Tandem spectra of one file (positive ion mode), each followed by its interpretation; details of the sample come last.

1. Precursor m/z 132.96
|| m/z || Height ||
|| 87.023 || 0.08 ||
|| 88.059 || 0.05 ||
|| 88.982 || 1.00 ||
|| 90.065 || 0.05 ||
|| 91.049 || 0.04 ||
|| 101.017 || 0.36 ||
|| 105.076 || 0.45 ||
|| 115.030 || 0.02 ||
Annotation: Reads as inorganic or metal-containing ion. This scan alone may not settle the call. (p = 0.78). Elutes at 10.4 min.

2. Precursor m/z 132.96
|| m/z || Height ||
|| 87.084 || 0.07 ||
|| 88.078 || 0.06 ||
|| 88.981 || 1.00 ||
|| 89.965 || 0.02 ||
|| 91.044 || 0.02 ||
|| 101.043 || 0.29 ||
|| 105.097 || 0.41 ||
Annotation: Reads as inorganic or metal-containing ion. This scan alone may not settle the call. (p = 0.78). Elutes at 10.3 min.

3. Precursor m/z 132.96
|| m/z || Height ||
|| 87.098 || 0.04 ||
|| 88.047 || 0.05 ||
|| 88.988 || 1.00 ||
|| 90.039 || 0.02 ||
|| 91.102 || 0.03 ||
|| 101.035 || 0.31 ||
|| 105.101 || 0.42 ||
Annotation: Reads as inorganic or metal-containing ion. This scan alone may not settle the call. (p = 0.78). Elutes at 10.3 min.

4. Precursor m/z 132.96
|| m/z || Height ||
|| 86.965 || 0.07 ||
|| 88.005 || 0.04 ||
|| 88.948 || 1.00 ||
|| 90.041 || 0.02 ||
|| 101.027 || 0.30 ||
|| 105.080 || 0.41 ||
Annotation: Reads as inorganic or metal-containing ion. This scan alone may not settle the call. (p = 0.78). Elutes at 10.3 min.

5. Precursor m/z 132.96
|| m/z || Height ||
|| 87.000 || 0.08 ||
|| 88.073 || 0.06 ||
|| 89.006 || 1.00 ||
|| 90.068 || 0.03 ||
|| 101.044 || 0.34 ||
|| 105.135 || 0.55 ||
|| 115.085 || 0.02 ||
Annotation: Reads as inorganic or metal-containing ion. This scan alone may not settle the call. (p = 0.78). Elutes at 10.4 min.

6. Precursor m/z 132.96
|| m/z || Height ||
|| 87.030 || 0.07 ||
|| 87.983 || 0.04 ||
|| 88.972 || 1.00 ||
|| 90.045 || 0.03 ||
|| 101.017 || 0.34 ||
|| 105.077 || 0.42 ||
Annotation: Reads as inorganic or metal-containing ion. This scan alone may not settle the call. (p = 0.78). Elutes at 10.3 min.

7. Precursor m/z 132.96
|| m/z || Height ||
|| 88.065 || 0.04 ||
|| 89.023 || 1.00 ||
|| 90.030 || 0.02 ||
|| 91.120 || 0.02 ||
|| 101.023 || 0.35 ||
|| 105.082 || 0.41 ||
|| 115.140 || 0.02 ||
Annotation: Reads as inorganic or metal-containing ion. This scan alone may not settle the call. (p = 0.78). Elutes at 10.3 min.

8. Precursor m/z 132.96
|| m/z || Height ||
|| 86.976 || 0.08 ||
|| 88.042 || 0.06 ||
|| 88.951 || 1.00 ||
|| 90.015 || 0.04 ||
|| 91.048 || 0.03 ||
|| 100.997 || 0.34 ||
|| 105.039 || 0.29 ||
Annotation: Reads as inorganic or metal-containing ion. This scan alone may not settle the call. (p = 0.78). Elutes at 10.2 min.

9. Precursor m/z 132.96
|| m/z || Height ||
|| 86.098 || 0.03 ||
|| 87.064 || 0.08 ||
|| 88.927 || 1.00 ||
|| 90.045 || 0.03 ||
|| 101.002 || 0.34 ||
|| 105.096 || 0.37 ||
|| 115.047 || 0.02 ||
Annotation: Reads as inorganic or metal-containing ion. This scan alone may not settle the call. (p = 0.78). Elutes at 10.2 min.

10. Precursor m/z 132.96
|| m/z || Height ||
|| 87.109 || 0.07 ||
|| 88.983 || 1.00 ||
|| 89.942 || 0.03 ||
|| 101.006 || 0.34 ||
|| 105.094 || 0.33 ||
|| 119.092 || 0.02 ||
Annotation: Reads as inorganic or metal-containing ion. This scan alone may not settle the call. (p = 0.78). Elutes at 10.2 min.

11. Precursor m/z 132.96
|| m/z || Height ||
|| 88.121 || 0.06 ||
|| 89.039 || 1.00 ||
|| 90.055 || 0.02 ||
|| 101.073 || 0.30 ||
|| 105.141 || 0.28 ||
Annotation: Reads as inorganic or metal-containing ion. This scan alone may not settle the call. (p = 0.78). Elutes at 10.2 min.

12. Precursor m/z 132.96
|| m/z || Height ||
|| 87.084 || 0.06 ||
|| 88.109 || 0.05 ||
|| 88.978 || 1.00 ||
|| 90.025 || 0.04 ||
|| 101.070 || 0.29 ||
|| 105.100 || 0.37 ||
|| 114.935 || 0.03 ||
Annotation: Reads as inorganic or metal-containing ion. This scan alone may not settle the call. (p = 0.78). Elutes at 10.2 min.

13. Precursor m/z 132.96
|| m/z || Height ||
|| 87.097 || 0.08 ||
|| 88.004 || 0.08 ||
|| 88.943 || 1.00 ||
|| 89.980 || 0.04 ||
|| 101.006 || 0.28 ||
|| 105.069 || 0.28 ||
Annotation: Reads as inorganic or metal-containing ion. This scan alone may not settle the call. (p = 0.78). Elutes at 10.1 min.

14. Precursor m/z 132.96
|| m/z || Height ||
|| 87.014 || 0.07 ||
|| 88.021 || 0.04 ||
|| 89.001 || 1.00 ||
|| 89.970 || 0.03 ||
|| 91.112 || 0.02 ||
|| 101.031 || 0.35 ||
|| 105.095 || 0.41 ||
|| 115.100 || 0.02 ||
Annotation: Reads as inorganic or metal-containing ion. This scan alone may not settle the call. (p = 0.78). Elutes at 10.4 min.

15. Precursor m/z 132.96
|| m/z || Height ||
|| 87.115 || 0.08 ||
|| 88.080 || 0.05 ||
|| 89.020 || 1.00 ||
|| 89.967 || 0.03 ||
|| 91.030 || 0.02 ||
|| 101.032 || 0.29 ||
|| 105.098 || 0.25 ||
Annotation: Reads as inorganic or metal-containing ion. This scan alone may not settle the call. (p = 0.78). Elutes at 10.2 min.

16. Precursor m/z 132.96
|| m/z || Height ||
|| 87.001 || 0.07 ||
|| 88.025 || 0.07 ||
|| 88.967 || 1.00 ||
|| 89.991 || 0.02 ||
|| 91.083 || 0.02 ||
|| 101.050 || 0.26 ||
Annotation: Reads as inorganic or metal-containing ion. This scan alone may not settle the call. (p = 0.78). Elutes at 10.3 min.

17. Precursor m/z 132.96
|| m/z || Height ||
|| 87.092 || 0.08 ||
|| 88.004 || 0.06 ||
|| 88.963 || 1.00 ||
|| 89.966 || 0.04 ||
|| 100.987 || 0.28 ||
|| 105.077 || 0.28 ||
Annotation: Reads as inorganic or metal-containing ion. This scan alone may not settle the call. (p = 0.78). Elutes at 10.1 min.

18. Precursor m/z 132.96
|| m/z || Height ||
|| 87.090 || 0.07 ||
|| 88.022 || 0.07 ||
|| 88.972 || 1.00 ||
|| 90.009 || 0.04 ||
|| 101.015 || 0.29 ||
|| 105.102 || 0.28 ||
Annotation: Reads as inorganic or metal-containing ion. This scan alone may not settle the call. (p = 0.78). Elutes at 10.1 min.

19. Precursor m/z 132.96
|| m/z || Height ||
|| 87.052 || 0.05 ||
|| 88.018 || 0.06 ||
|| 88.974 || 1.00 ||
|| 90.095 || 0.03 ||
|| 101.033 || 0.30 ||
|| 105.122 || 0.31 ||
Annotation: Reads as inorganic or metal-containing ion. This scan alone may not settle the call. (p = 0.78). Elutes at 10.2 min.

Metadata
Mass spectrometer: LTQ Orbitrap Velos (Thermo Scientific)
Study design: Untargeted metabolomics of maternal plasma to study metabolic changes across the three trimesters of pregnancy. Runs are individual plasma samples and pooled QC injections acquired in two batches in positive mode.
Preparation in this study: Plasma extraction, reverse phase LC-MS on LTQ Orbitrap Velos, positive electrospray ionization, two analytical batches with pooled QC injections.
Run type: pooled QC
Data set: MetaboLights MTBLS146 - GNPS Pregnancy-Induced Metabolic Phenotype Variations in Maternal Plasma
